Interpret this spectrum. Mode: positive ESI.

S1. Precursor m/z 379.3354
strong (>30%): 69.0702 [C5H9+] 81.0700 [C6H9+] 95.0855 [C7H11+] 98.9841 109.1012 [C8H13+] 155.0101 157.1012 [C12H13+] 159.0803 159.1168 [C12H15+] 379.3363 [precursor]
Annotation: The ion is C28H43+. A better scan would help confirm this. Estimated probability 0.91. Observed at 7.9 min.
Candidates, with the chance of each: 0.09 Cc1c2c(cc3c1CCC1(C)C3CCC1C(C)CCC(C)C(C)C)CC(O)CC2 as [M+H-H2O]+; 0.04 CC(C)C(C)CCC(C)C1CCC2C3=C(CCC21C)C1(C)CCC(O)CC1=CC3O as [M+H-2H2O]+ (in silico); 0.87 other

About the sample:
Source given for the study: environmental samples
Mass spectrometer: Q Exactive
Study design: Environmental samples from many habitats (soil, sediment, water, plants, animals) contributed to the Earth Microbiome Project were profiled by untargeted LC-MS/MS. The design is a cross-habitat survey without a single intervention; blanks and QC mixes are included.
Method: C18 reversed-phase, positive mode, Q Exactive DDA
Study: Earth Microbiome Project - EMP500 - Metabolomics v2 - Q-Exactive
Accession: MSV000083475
